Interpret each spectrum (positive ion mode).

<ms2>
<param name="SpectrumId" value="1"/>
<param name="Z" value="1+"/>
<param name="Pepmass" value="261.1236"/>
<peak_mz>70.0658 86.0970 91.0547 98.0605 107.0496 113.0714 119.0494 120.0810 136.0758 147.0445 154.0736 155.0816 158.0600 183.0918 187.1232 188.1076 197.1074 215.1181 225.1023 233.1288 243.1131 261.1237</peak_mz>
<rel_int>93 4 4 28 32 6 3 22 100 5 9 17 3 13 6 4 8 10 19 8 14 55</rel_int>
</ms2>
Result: Likely cyclo(tyrosyl-prolyl), O=C1NC(Cc2ccc(O)cc2)C(=O)N2CCCC12 or a close isomer (C14H16N2O3, [M+H]+). Likely class: Carboxylic acids and derivatives. RT = 119 s.
Possible structures for C14H16N2O3 [M+H]+ (probability): cyclo(tyrosyl-prolyl), O=C1NC(Cc2ccc(O)cc2)C(=O)N2CCCC12: 0.84; none of these: 0.16
Peak formulas, by exact mass: 70.0658 C4H8N+; 98.0605 C5H8NO+; 107.0496 C7H7O+; 113.0714 C5H9N2O+; 120.0810 C8H10N+; 136.0758 C8H10NO+; 147.0445 C9H7O2+; 155.0816 C7H11N2O2+; 183.0918 C12H11N2+; 187.1232 C12H15N2+; 188.1076 C12H14NO+; 197.1074 C13H13N2+; 215.1181 C13H15N2O+; 225.1023 C14H13N2O+; 233.1288 C13H17N2O2+; 243.1131 C14H15N2O2+; 261.1237 precursor

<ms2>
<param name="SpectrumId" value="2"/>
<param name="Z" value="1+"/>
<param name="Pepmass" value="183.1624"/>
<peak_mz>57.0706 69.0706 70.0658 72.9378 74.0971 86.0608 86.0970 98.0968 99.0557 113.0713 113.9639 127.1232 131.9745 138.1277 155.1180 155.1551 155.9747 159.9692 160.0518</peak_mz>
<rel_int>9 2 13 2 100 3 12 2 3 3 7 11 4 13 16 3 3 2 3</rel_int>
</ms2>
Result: By mass alone: 138.1277 C9H16N+, 127.1232 C7H15N2+, 86.0970 C5H12N+. No confident formula. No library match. RT = 123 s

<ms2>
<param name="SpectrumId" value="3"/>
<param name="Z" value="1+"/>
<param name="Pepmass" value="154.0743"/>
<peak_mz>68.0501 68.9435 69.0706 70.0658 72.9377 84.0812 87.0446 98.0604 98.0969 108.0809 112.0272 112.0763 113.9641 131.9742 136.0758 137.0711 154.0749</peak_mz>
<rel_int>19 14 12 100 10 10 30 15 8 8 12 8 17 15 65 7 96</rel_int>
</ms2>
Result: Mass differences fit C3H6 to 112.0272. By mass alone: 137.0711 C7H9N2O+, 112.0763 C6H10NO+, 108.0809 C7H10N+, 98.0604 C5H8NO+, 87.0446 C4H7O2+, 84.0812 C5H10N+. No confident formula. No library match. RT = 127 s

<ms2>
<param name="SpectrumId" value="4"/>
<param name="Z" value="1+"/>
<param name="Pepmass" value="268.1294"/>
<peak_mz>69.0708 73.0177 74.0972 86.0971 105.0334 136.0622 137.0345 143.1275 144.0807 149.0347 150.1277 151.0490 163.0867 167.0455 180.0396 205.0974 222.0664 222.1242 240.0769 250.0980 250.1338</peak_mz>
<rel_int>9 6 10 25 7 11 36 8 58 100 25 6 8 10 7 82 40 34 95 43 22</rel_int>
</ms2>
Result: C12H18N3O4+; most likely C12H17N3O4 as [M+H]+. No structure assigned. A better scan would help confirm this. RT = 127 s.
Peak formulas, by exact mass: 69.0708 C5H9+; 74.0972 C4H12N+; 86.0971 C5H12N+; 105.0334 C7H5O+; 137.0345 C6H5N2O2+; 144.0807 C10H10N+; 149.0347 C7H5N2O2+; 150.1277 C10H16N+; 163.0867 C9H11N2O+; 167.0455 C7H7N2O3+; 205.0974 C11H13N2O2+; 222.1242 C11H16N3O2+

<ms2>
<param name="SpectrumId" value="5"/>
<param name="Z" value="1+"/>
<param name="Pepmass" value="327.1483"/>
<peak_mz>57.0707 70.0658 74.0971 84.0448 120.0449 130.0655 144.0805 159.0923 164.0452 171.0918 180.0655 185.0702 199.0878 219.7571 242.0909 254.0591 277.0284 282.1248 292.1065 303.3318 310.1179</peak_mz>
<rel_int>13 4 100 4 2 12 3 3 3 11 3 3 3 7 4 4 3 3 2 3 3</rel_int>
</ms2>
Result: By mass alone: 171.0918 C11H11N2+, 130.0655 C9H8N+. No confident formula. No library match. RT = 127 s

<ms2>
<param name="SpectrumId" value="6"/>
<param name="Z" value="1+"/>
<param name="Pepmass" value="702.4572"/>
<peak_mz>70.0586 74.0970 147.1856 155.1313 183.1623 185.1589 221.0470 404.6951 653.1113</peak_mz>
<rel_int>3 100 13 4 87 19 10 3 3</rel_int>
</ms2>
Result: By mass alone: 74.0970 C4H12N+. Formula candidates: C40H64NO9+ (score 0.32, explains 60%). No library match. RT = 128 s

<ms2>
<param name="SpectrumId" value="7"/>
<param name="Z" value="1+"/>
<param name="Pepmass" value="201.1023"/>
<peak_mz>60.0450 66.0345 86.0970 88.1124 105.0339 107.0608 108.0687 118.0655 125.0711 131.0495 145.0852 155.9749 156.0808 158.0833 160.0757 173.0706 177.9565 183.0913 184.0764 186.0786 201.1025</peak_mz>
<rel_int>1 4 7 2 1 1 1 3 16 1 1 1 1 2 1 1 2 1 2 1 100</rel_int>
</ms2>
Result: C12H13N2O+; most likely C12H12N2O as [M+H]+. No structure assigned. RT = 129 s.
Peak formulas, by exact mass: 60.0450 C2H6NO+; 66.0345 C4H4N+; 118.0655 C8H8N+; 125.0711 C6H9N2O+; 131.0495 C9H7O+; 156.0808 C11H10N+; 158.0833 C10H10N2+•; 183.0913 C12H11N2+; 184.0764 C12H10NO+; 201.1025 precursor

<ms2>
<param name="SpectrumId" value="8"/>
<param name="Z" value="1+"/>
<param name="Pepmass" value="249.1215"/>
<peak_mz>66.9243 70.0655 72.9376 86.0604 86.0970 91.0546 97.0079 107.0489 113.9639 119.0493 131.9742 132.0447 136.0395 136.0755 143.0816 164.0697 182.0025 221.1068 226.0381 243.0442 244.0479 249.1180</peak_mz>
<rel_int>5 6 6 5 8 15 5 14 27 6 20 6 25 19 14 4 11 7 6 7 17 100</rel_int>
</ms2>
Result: By mass alone: 143.0816 C6H11N2O2+, 136.0755 C8H10NO+, 107.0489 C7H7O+, 91.0546 C7H7+, 86.0970 C5H12N+, 86.0604 C4H8NO+, 70.0655 C4H8N+. No confident formula. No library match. RT = 130 s

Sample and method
Organism or sample type: Bacillus subtilis
Sample metadata: treatment: asulam
Dataset: ChemProp2-Xenobiotic Metabolism
Repository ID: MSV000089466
